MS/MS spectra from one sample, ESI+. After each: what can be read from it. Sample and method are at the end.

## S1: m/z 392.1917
59.0754 5
66.9128 5
85.0286 7 C4H5O2+
91.8897 8
101.1309 5
107.0494 14 C7H7O+
135.0815 5 C9H11O+
163.0757 41 C10H11O2+
167.0704 63 C9H11O3+
195.0870 6 C7H15O6+ loss of C10H15NO3
195.1012 24 C11H15O3+ loss of C6H15NO6
213.1122 100 C11H17O4+ loss of C6H13NO5
320.9455 6
390.0319 6
[M+NH4]+ of C17H26O9; a weak lead is Dihydrosyringin, COc1cc(CCCO)cc(OC)c1OC1OC(CO)C(O)C(O)C1O or something close to it. Likely class: Organooxygen compounds. It comes off at 2.0 min.
Candidates for C17H26O9 [M+NH4]+, with the chance of each: Dihydrosyringin, COc1cc(CCCO)cc(OC)c1OC1OC(CO)C(O)C(O)C1O 0.59; something else 0.41

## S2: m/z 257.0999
85.0649 4 C5H9O+ loss of C5H9NaO5
85.9374 4
95.0857 17 C7H11+ loss of C3H7NaO6
97.0645 6 C6H9O+ loss of C4H9NaO5
99.0443 11 C5H7O2+ loss of C5H11NaO4
101.0598 7 C5H9O2+ loss of C5H9NaO4
103.8895 4
106.9525 5
109.0651 6 C7H9O+ loss of C3H9NaO5
111.0809 6 C7H11O+ loss of C3H7NaO5
112.8395 4
123.0808 16
133.0648 8 C9H9O+ loss of CH9NaO5
137.0599 13 C8H9O2+ loss of C2H9NaO4
140.1068 25
141.0916 9 C8H13O2+ loss of C2H5NaO4
165.0910 7 C10H13O2+ loss of H5NaO4
175.0743 5
179.1074 6
193.0868 5
197.0834 5
197.1167 25
221.1189 6
239.1273 12
257.0998 100 precursor
Likely formula C10H18O6 ([M+Na]+, ion C10H18NaO6+). This ion alone may not settle the call. It comes off at 2.1 min.

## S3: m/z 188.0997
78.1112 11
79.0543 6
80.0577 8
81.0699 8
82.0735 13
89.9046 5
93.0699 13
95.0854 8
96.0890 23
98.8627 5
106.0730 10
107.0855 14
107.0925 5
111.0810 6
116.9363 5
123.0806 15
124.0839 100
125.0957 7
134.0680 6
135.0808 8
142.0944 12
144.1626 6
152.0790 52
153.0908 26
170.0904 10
Composition C9H15O4+; not identified further. The selected precursor is its M+1 isotope peak. It comes off at 2.1 min.

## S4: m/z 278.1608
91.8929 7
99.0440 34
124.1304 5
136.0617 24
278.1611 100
Ion formula probably C12H24NO6+. This scan alone may not settle the call. It comes off at 2.2 min.

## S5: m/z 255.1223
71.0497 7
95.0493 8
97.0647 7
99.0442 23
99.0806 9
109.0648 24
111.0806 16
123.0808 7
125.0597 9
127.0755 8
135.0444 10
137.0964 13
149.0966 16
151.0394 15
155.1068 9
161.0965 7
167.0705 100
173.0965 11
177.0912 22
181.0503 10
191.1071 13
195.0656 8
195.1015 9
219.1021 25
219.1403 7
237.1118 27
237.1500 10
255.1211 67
Losses from the precursor: H2O to 237.1118, 2 H2O to 219.1021, CH2O2 + H2O to 191.1071, C6H10O4 to 109.0648. Formula candidates: C13H19O5+ 0.90. If C13H19O5+: fragment formulas: 237.1118 C13H17O4+, 219.1021 C13H15O3+, 195.1015 C11H15O3+, 195.0656 C10H11O4+, 191.1071 C12H15O2+, 181.0503 C9H9O4+, 177.0912 C11H13O2+, 173.0965 C12H13O+, 167.0705 C9H11O3+, 161.0965 C11H13O+, 155.1068 C9H15O2+, 151.0394 C8H7O3+, 149.0966 C10H13O+, 137.0964 C9H13O+, 135.0444 C8H7O2+, 127.0755 C7H11O2+, 125.0597 C7H9O2+, 111.0806 C7H11O+, 109.0648 C7H9O+, 99.0806 C6H11O+, 99.0442 C5H7O2+, 97.0647 C6H9O+, 95.0493 C6H7O+, 71.0497 C4H7O+. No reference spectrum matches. It comes off at 2.2 min.

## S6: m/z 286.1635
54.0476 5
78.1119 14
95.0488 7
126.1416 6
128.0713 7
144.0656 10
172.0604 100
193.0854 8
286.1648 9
Small ions: 172.0604 C7H10NO4+, 144.0656 C6H10NO3+, 95.0488 C6H7O+. Formula: undetermined. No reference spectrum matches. It comes off at 2.3 min.

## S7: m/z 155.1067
67.0546 23 C5H7+ loss of C4H8O2
69.0339 9 C4H5O+ loss of C5H10O
69.0703 5 C5H9+ loss of C4H6O2
71.0495 43 C4H7O+ loss of C5H8O
79.0545 7 C6H7+ loss of C3H8O2
81.0337 5 C5H5O+ loss of C4H10O
81.0702 28 C6H9+ loss of C3H6O2
83.0492 5 C5H7O+ loss of C4H8O
85.0648 11 C5H9O+ loss of C4H6O
91.0543 9 C7H7+ loss of C2H8O2
93.0700 14 C7H9+ loss of C2H6O2
95.0493 100 C6H7O+ loss of C3H8O
95.0856 54 C7H11+ loss of C2H4O2
97.0649 36 C6H9O+ loss of C3H6O
99.0440 16 C5H7O2+ loss of C4H8
109.0648 30 C7H9O+ loss of C2H6O
109.1013 37 C8H13+ loss of CH2O2
111.0807 6 C7H11O+ loss of C2H4O
113.0600 12 C6H9O2+ loss of C3H6
113.9637 6
119.0856 11 C9H11+ loss of 2 H2O
123.0443 23
127.0756 8 C7H11O2+ loss of C2H4
127.1121 35 C8H15O+ loss of CO
137.0598 8
137.0964 17 C9H13O+ loss of H2O
140.0469 52
155.1067 36 precursor
Likely formula C9H14O2 ([M+H]+, ion C9H15O2+). It comes off at 2.3 min.

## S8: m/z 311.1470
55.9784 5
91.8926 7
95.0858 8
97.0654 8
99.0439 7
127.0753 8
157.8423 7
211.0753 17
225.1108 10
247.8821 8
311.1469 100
Ion formula probably C14H24NaO6+. This ion alone may not settle the call. It comes off at 2.3 min.

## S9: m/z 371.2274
89.0598 100 C4H9O2+ (piece *CCOCCO)
133.0861 50 C6H13O3+ (piece *CCOCCOCCO)
177.1128 12 C8H17O4+ (piece *CCOCCOCCOCCO)
Likely Octaethylene glycol, OCCOCCOCCOCCOCCOCCOCCOCCO (C16H34O9, [M+H]+). Likely class: Organooxygen compounds. It comes off at 2.3 min.
Candidates for C16H34O9 [M+H]+, with the chance of each: Octaethylene glycol, OCCOCCOCCOCCOCCOCCOCCOCCO 0.73; something else 0.27

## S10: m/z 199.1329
71.0496 36 C4H7O+ loss of C7H12O2
93.0700 51 C7H9+ loss of C4H10O3
95.0492 100 C6H7O+ loss of C5H12O2
97.0650 21 C6H9O+ loss of C5H10O2
99.0441 23 C5H7O2+ loss of C6H12O
107.0855 28 C8H11+ loss of C3H8O3
109.0648 25 C7H9O+ loss of C4H10O2
109.1013 15 C8H13+ loss of C3H6O3
111.0442 13 C6H7O2+ loss of C5H12O
111.0805 32 C7H11O+ loss of C4H8O2
113.0598 38 C6H9O2+ loss of C5H10O
121.0649 26 C8H9O+ loss of C3H10O2
121.1013 21 C9H13+ loss of C2H6O3
123.0443 20
125.0598 12 C7H9O2+ loss of C4H10O
125.0961 20 C8H13O+ loss of C3H6O2
135.0804 37 C9H11O+ loss of C2H8O2
135.1174 14 C10H15+ loss of CH2O2 + H2O
139.0755 40 C8H11O2+ loss of C3H8O
140.0469 81
145.1009 18 C11H13+ loss of 3 H2O
153.0914 27 C9H13O2+ loss of C2H6O
155.0703 13 C8H11O3+ loss of C3H8
163.0755 30
163.1121 25 C11H15O+ loss of 2 H2O
181.0866 96
181.1222 44 C11H17O2+ loss of H2O
199.1335 12 precursor
Likely formula C11H18O3 ([M+H]+, ion C11H19O3+). It comes off at 2.3 min.

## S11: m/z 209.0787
55.0184 6 C3H3O+ loss of C6H11NaO3
71.0495 16 C4H7O+ loss of C5H7NaO3
93.0699 10 C7H9+ loss of C2H5NaO4
95.0492 6 C6H7O+ loss of C3H7NaO3
99.0440 10 C5H7O2+ loss of C4H7NaO2
105.0697 8 C8H9+ loss of CH5NaO4
107.0855 10 C8H11+ loss of CH3NaO4
109.0649 10 C7H9O+ loss of C2H5NaO3
119.0856 13
121.0649 14 C8H9O+ loss of CH5NaO3
121.1011 8
123.0805 28
131.0857 11
133.1012 16
135.0803 6 C9H11O+ loss of H3NaO3
145.1013 7
149.0600 18 C9H9O2+ loss of H5NaO2
149.0962 12
149.1328 7
151.0753 5 C9H11O2+ loss of H3NaO2
151.1120 24
163.1122 6
173.1326 8
177.0546 18
191.0701 5
191.1067 6
191.1429 6
209.0788 100 precursor
Likely formula C9H14O4 ([M+Na]+, ion C9H14NaO4+). This ion alone may not settle the call. It comes off at 2.3 min.

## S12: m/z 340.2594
51.0194 5
78.1137 8
96.0811 23 C6H10N+
98.0493 5
113.1076 12 C6H13N2+
114.0914 32 C6H12NO+
124.1129 6 C8H14N+
163.9538 7
206.7631 7
209.1652 46 C12H21N2O+ loss of C6H13NO2
227.1765 18 C12H23N2O2+ loss of C6H11NO
322.2488 89 C18H32N3O2+ loss of H2O
340.2603 100 precursor
Likely O=C1CCCCCNC(=O)CCCCCNC(=O)CCCCCN1 (C18H33N3O3, [M+H]+). Likely class: Lactams. It comes off at 2.3 min.
Candidates for C18H33N3O3 [M+H]+, with the chance of each: O=C1CCCCCNC(=O)CCCCCNC(=O)CCCCCN1 0.73; something else 0.27

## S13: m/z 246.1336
51.9615 4
78.1132 6
81.0700 6 C6H9+ loss of C5H11NO5
93.0703 7 C7H9+ loss of C4H11NO5
95.0856 15 C7H11+ loss of C4H9NO5
99.0441 32 C5H7O2+ loss of C6H13NO3
119.0854 5 C9H11+ loss of C2H9NO5
121.1016 5 C9H13+ loss of C2H7NO5
123.0807 33
133.1017 11 C10H13+ loss of CH7NO5
141.0914 19 C8H13O2+ loss of C3H7NO3
147.0802 11 C10H11O+ loss of CH9NO4
153.0915 44 C9H13O2+ loss of C2H7NO3
155.1057 5
165.0907 33 C10H13O2+ loss of CH7NO3
169.0863 53 C9H13O3+ loss of C2H7NO2
181.1218 8
183.1015 58 C10H15O3+ loss of CH5NO2
186.1494 8
193.0852 11 C11H13O3+ loss of 2 H2O + NH3
193.1227 25
211.0966 23 C11H15O4+ loss of H2O + NH3
211.1327 50
229.1074 31 C11H17O5+ loss of NH3
246.1349 100 precursor
Likely formula C11H16O5 ([M+NH4]+, ion C11H20NO5+). It comes off at 2.3 min.

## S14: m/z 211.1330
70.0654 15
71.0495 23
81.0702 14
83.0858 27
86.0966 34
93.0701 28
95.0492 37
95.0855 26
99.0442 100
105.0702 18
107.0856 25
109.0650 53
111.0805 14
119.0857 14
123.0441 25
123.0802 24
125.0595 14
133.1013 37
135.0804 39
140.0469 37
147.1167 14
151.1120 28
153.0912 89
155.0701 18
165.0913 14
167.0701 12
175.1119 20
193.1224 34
Losses from the precursor: H2O to 193.1224, 2 H2O to 175.1119, C4H8 to 155.0701, C2H4O2 to 151.1120. Small ions: 165.0913 C10H13O2+, 155.0701 C8H11O3+, 153.0912 C9H13O2+, 151.1120 C10H15O+, 147.1167 C11H15+, 135.0804 C9H11O+, 133.1013 C10H13+, 125.0595 C7H9O2+, 123.0441 C7H7O2+, 119.0857 C9H11+, 111.0805 C7H11O+, 109.0650 C7H9O+, 107.0856 C8H11+, 105.0702 C8H9+, 99.0442 C5H7O2+, 95.0855 C7H11+, 95.0492 C6H7O+, 93.0701 C7H9+, 86.0966 C5H12N+, 83.0858 C6H11+, 81.0702 C6H9+, 71.0495 C4H7O+. Often a marker: 86.0966 (leucine or isoleucine immonium); isomers are possible. Formula: undetermined. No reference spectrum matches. It comes off at 2.4 min.

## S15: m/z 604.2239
145.8284 7
167.0700 10 C9H11O3+
177.0540 13 C10H9O3+
181.0497 100 C9H9O4+
189.1122 7 C9H17O4+
191.0691 7
209.0818 14 C11H13O4+
245.1381 13 C12H21O5+
256.8302 7
434.0924 8 C16H20NO13+ loss of C10H18O2
485.1870 7 C19H33O14+ loss of C7H5NO
[M+NH4]+ of C26H34O15; a weak lead is COc1cc(C(=O)OCC2OC(OC(CO)C(O)c3cc(OC)c(O)c(OC)c3)C(O)C(O)C2O)cc(OC)c1O or something close to it. Likely class: Tannins. It comes off at 2.4 min.
Candidates for C26H34O15 [M+NH4]+, with the chance of each: COc1cc(C(=O)OCC2OC(OC(CO)C(O)c3cc(OC)c(O)c(OC)c3)C(O)C(O)C2O)cc(OC)c1O 0.34; COc1cc(C(=O)OCC2OC(Oc3c(OC)cc(C(O)C(O)CO)cc3OC)C(O)C(O)C2O)cc(OC)c1O (in silico) 0.04; something else 0.62

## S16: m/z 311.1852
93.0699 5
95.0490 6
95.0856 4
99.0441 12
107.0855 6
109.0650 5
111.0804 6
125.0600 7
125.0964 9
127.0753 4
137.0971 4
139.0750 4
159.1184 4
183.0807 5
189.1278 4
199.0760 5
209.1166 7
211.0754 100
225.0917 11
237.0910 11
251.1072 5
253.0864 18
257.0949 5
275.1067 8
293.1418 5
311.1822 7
Ion formula probably C17H27O5+. This scan alone may not settle the call. Much of the strong signal is not assigned to this ion. It comes off at 2.4 min.

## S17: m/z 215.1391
56.0500 3 C3H6N+ loss of C7H13NO3
57.0340 4 C3H5O+ loss of C7H14N2O2
61.0401 33
67.0546 7 C5H7+ loss of C5H12N2O3
70.0291 5 C3H4NO+ loss of C7H15NO2
71.0131 10 C3H3O2+ loss of C7H16N2O
71.0494 4 C4H7O+ loss of C6H12N2O2
83.0857 4 C6H11+ loss of C4H8N2O3
85.0398 15 C3H5N2O+ loss of C7H14O2
93.0699 4 C7H9+ loss of C3H10N2O3
95.0856 61 C7H11+ loss of C3H8N2O3
99.0441 5 C5H7O2+ loss of C5H12N2O
109.1012 10 C8H13+ loss of C2H6N2O3
126.1278 5 C8H16N+ loss of C2H3NO3
137.0964 4 C9H13O+ loss of CH6N2O2
154.1228 24 C9H16NO+ loss of CH3NO2
155.1068 76 C9H15O2+ loss of CH4N2O
173.0595 5
215.1395 100 precursor
[M+H]+ of C10H18N2O3; best candidate, uncertain: Dethiobiotin, CC1NC(=O)NC1CCCCCC(=O)O. It comes off at 2.4 min.
Candidates for C10H18N2O3 [M+H]+, with the chance of each: Dethiobiotin, CC1NC(=O)NC1CCCCCC(=O)O 0.59; something else 0.41

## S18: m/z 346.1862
85.0286 19 C4H5O2+
107.0492 100 C7H7O+
127.0389 5 C6H7O3+
145.0497 6 C6H9O4+
149.0963 38 C10H13O+ loss of C6H15NO6
173.0600 5 C11H9O2+ loss of C5H19NO5
Likely Rhododendrin, CC(CCc1ccc(O)cc1)OC1OC(CO)C(O)C(O)C1O or a close isomer (C16H24O7, [M+NH4]+). Likely class: Fatty Acyls. It comes off at 2.4 min.
Candidates for C16H24O7 [M+NH4]+, with the chance of each: Rhododendrin, CC(CCc1ccc(O)cc1)OC1OC(CO)C(O)C(O)C1O 0.70; CC(O)CCc1ccc(OC2OC(CO)C(O)C(O)C2O)cc1 0.06; something else 0.24

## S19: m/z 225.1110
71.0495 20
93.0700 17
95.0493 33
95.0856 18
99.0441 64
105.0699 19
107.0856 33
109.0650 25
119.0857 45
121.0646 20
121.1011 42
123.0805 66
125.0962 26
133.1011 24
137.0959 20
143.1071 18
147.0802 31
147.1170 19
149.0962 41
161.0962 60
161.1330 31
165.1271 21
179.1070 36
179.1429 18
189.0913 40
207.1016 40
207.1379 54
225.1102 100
Losses from the precursor: H2O to 207.1016, CH2O2 + H2O to 161.0962. Small ions: 165.1271 C11H17O+, 149.0962 C10H13O+, 147.1170 C11H15+, 147.0802 C10H11O+, 143.1071 C8H15O2+, 137.0959 C9H13O+, 133.1011 C10H13+, 125.0962 C8H13O+, 121.1011 C9H13+, 121.0646 C8H9O+, 119.0857 C9H11+, 109.0650 C7H9O+, 107.0856 C8H11+, 105.0699 C8H9+, 99.0441 C5H7O2+, 95.0856 C7H11+, 95.0493 C6H7O+, 93.0700 C7H9+, 71.0495 C4H7O+. Formula: undetermined. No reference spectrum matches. It comes off at 2.4 min.

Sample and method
Source: Homo sapiens
Instrument: Q Exactive
Material: skin swab
Dataset: Pharm vs Control Skin study
